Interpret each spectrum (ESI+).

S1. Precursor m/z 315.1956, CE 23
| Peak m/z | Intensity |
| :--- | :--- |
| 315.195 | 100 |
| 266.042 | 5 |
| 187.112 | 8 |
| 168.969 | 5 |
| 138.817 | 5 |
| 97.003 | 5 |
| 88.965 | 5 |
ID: Ion formula C20H27O3+; adduct and structure open. A better scan would help confirm this. RT = 2.9 min

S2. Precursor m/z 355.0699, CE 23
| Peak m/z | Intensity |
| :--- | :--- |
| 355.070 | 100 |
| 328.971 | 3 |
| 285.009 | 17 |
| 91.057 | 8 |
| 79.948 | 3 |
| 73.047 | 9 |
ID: Reads as siloxane background ion. A better scan would help confirm this. RT = 2.9 min

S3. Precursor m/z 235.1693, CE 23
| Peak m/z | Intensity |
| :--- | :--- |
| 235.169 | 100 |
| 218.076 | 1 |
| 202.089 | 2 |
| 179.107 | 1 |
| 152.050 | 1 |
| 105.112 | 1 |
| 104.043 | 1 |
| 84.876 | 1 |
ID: Ion formula probably C15H23O2+. A better scan would help confirm this. RT = 3.0 min

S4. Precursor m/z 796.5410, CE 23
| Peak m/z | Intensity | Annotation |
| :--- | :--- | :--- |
| 796.542 | 100 | C40H78NO14+ precursor |
| 779.512 | 39 |  |
| 514.042 | 36 |  |
| 382.688 | 32 |  |
| 366.230 | 31 |  |
| 328.999 | 32 | C8H9O14+ |
| 277.215 | 39 | C18H29O2+ |
| 203.160 | 30 |  |
| 177.112 | 46 | C8H17O4+ |
| 133.086 | 85 | C6H13O3+ |
| 103.986 | 32 |  |
| 89.060 | 56 | C4H9O2+ |
| 85.920 | 34 |  |
ID: Tentatively Triton X-100.13, CC(C)(C)CC(C)(C)c1ccc(OCCOCCOCCOCCOCCOCCOCCOCCOCCOCCOCCOCCOCCO)cc1 (C40H74O14, [M+NH4]+). A better scan would help confirm this. RT = 3.0 min.
Structure candidates for C40H74O14 [M+NH4]+, most likely first: Triton X-100.13, CC(C)(C)CC(C)(C)c1ccc(OCCOCCOCCOCCOCCOCCOCCOCCOCCOCCOCCOCCOCCO)cc1 (51%); CCCCCCCCc1ccc(OCCOCCOCCOCCOCCOCCOCCOCCOCCOCCOCCOCCOCCO)cc1 (14%); other (35%)

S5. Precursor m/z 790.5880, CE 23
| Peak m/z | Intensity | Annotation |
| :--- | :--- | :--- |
| 768.950 | 12 |  |
| 465.909 | 9 |  |
| 291.217 | 14 | C15H31O5+ |
| 233.175 | 25 | C12H25O4+ |
| 229.124 | 10 |  |
| 175.133 | 50 | C9H19O3+ |
| 140.880 | 9 |  |
| 132.116 | 10 |  |
| 117.091 | 100 | C6H13O2+ |
| 115.075 | 26 | C6H11O2+ |
ID: [M+NH4]+ of C39H80O14, probably CC(O)COC(C)COC(C)COC(C)COC(C)COC(C)COC(C)COC(C)COC(C)COC(C)COC(C)COC(C)COC(C)CO. Class: Organooxygen compounds. RT = 3.0 min.
Structure candidates for C39H80O14 [M+NH4]+, most likely first: CC(O)COC(C)COC(C)COC(C)COC(C)COC(C)COC(C)COC(C)COC(C)COC(C)COC(C)COC(C)COC(C)CO (73%); other (27%)

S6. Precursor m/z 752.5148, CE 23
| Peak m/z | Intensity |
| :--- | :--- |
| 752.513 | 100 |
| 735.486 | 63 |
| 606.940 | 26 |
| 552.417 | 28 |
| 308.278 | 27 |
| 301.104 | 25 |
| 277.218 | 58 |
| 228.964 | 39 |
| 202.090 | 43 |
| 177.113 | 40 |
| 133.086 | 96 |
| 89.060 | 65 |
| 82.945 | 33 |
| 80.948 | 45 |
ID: Ion formula probably C38H74NO13+. A better scan would help confirm this. RT = 3.1 min

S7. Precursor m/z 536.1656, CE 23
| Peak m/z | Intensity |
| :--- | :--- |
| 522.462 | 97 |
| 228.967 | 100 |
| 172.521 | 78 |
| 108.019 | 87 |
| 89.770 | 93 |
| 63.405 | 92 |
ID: Reads as siloxane background ion. A better scan would help confirm this. RT = 3.1 min

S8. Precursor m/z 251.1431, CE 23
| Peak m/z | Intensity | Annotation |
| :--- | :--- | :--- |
| 251.143 | 100 | C18H19O+ precursor |
| 233.132 | 20 | C18H17+ (H2O lost) |
| 181.078 | 12 |  |
| 135.081 | 32 | C9H11O+ |
| 131.085 | 68 | C10H11+ |
| 117.091 | 16 |  |
| 96.976 | 13 |  |
| 76.931 | 14 |  |
| 66.937 | 15 |  |
ID: Ion formula probably C18H19O+. A better scan would help confirm this. The spectrum may be mixed. RT = 3.1 min

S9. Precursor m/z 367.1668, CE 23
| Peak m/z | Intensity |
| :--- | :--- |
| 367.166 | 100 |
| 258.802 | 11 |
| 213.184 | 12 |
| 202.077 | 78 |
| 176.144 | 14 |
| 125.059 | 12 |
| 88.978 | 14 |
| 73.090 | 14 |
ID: Ion formula probably C24H24NaO2+. Another ion of the same compound would help confirm this. The spectrum may be mixed. RT = 3.1 min

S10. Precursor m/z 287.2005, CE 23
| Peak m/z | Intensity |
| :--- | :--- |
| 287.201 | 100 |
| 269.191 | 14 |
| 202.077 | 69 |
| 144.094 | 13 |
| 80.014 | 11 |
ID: Ion formula probably C19H27O2+. RT = 3.1 min

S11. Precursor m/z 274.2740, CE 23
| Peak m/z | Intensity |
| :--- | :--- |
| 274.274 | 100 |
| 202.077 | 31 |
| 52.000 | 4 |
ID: Ion formula probably C16H36NO2+. A better scan would help confirm this. RT = 3.1 min

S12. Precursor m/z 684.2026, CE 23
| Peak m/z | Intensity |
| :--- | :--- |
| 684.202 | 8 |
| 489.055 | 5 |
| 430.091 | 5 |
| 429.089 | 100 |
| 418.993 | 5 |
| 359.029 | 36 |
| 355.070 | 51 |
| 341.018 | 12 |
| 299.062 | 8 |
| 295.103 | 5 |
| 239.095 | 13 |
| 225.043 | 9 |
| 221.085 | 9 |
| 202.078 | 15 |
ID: Reads as siloxane background ion. RT = 3.1 min

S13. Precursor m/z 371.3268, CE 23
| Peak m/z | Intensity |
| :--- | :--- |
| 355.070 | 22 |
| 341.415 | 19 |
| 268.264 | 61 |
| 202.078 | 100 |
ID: Ion formula probably C21H43N2O3+. A better scan would help confirm this. The spectrum may be mixed. RT = 3.1 min

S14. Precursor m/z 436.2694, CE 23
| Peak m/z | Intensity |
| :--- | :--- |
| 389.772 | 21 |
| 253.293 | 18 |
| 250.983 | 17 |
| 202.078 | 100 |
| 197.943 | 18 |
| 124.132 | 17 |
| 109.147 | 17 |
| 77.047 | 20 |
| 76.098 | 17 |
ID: Ion formula probably C24H38NO6+. Another ion of the same compound would help confirm this. Some main peaks are unassigned, so the spectrum may be mixed. RT = 3.1 min

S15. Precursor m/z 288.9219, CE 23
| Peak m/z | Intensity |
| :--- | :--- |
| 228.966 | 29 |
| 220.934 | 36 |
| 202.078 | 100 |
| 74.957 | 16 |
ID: Reads as inorganic or metal-containing ion. RT = 3.1 min

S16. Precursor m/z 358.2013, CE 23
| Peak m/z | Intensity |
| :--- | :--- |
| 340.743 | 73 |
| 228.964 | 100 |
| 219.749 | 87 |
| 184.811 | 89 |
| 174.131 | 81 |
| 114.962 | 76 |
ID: Ion formula probably C21H28NO4+. A better scan would help confirm this. RT = 3.1 min

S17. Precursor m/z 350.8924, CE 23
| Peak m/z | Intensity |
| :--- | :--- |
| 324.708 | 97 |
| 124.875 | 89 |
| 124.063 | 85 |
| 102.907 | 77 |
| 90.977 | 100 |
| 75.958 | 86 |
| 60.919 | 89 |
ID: Reads as inorganic or metal-containing ion. RT = 3.2 min

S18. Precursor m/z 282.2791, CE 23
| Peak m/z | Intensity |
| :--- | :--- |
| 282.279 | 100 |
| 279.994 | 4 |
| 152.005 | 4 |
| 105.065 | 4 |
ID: Ion formula probably C18H36NO+. The spectrum may be mixed. RT = 3.2 min

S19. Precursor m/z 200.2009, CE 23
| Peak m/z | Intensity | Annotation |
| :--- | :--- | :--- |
| 200.201 | 100 | C12H26NO+ precursor |
| 102.091 | 1 | C5H12NO+ (C7H14 lost) |
| 88.076 | 1 | C4H10NO+ |
ID: Tentatively Dodecanamide, CCCCCCCCCCCC(N)=O or a related isomer (C12H25NO, [M+H]+). RT = 3.2 min.
Structure candidates for C12H25NO [M+H]+, most likely first: Dodecanamide, CCCCCCCCCCCC(N)=O (60%); other (40%)

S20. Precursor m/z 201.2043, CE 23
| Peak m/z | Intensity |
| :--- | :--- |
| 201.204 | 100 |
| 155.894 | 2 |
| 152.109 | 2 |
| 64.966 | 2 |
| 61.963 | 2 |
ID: Ion formula probably C12H26NO+. The selected precursor is its M+1 isotope peak. RT = 3.2 min

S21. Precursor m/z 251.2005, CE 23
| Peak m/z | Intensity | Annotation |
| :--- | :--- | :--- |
| 251.201 | 53 | C16H27O2+ precursor |
| 233.132 | 42 |  |
| 202.800 | 29 |  |
| 183.900 | 25 |  |
| 132.127 | 26 |  |
| 131.086 | 100 | C10H11+ |
| 109.128 | 21 |  |
| 105.070 | 31 | C8H9+ |
| 75.044 | 28 | C3H7O2+ |
ID: Ion formula probably C16H27O2+. The spectrum may be mixed. RT = 3.2 min.
Structure candidates for C16H26O2 [M+H]+, most likely first: 3-[3-(3-hydroxypentan-3-yl)phenyl]pentan-3-ol, CCC(O)(CC)c1cccc(C(O)(CC)CC)c1 (13%); other (87%)

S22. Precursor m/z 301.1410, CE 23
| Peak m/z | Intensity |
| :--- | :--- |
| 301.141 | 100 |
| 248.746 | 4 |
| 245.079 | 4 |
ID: Ion formula C16H22NaO4+; adduct and structure open. A better scan would help confirm this. RT = 3.2 min

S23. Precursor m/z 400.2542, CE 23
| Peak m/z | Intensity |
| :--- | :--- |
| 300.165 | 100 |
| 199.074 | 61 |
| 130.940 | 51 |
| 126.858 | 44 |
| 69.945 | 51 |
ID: Ion formula probably C18H40O7P+. The selected precursor is its M+1 isotope peak. RT = 3.2 min

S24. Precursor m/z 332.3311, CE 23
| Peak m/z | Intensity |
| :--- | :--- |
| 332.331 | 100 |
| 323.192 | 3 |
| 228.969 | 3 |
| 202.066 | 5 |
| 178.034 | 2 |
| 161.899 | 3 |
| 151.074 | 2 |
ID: Ion formula C23H42N+; adduct and structure open. A better scan would help confirm this. RT = 3.2 min

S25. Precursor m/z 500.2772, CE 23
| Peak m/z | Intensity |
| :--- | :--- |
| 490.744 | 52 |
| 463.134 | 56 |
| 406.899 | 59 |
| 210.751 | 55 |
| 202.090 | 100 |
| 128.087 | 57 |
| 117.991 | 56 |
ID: Ion formula probably C25H43NO7P+. A better scan would help confirm this. The spectrum may be mixed. RT = 3.2 min

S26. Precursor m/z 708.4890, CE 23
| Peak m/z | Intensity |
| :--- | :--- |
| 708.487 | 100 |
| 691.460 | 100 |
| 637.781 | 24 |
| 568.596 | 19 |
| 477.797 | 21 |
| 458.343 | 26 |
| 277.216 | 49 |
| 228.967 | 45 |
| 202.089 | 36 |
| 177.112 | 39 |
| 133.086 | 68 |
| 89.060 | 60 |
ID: C36H70NO12+; most likely C36H66O12 as [M+NH4]+. No structure assigned. RT = 3.2 min

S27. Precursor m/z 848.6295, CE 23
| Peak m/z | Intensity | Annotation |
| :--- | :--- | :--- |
| 624.339 | 19 |  |
| 521.020 | 17 |  |
| 445.139 | 15 |  |
| 407.992 | 19 |  |
| 233.175 | 32 | C12H25O4+ |
| 175.133 | 49 | C9H19O3+ |
| 168.166 | 16 |  |
| 148.069 | 15 |  |
| 146.192 | 16 |  |
| 117.091 | 100 | C6H13O2+ |
| 115.075 | 17 | C6H11O2+ |
| 114.001 | 14 |  |
ID: [M+NH4]+ of C42H86O15, probably CC(O)COC(C)COC(C)COC(C)COC(C)COC(C)COC(C)COC(C)COC(C)COC(C)COC(C)COC(C)COC(C)COC(C)CO. RT = 3.2 min.
Structure candidates for C42H86O15 [M+NH4]+, most likely first: CC(O)COC(C)COC(C)COC(C)COC(C)COC(C)COC(C)COC(C)COC(C)COC(C)COC(C)COC(C)COC(C)COC(C)CO (70%); other (30%)

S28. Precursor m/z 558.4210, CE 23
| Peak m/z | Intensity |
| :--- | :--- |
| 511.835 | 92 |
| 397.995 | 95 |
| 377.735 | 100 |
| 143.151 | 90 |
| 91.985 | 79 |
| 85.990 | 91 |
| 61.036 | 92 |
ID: Ion formula probably C27H60NO10+. A better scan would help confirm this. Some main peaks are unassigned, so the spectrum may be mixed. RT = 3.3 min

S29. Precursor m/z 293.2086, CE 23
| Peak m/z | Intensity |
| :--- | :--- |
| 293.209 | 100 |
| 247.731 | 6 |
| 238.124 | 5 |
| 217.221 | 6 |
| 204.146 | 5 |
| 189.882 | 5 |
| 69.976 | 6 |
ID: Ion formula C16H30NaO3+; adduct and structure open. Another ion of the same compound would help confirm this. RT = 3.3 min

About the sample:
Organism or sample type: Homo sapiens
Acquired on: Thermo Orbitrap Exploris 240
Preparation in this study: Cells washed with PBS, scraped in cold 50% methanol, lipids extracted twice with chloroform, dried, resuspended in methanol:chloroform:isopropanol 1:1:1; reverse-phase C18 UHPLC, Orbitrap Exploris 240, positive mode, full scan with dd-MS2.
Sample: strain: HFF-hTERT fibroblasts; treatment: mock infection; time: 24 hours post infection; material: cultured fibroblast cells
Dataset: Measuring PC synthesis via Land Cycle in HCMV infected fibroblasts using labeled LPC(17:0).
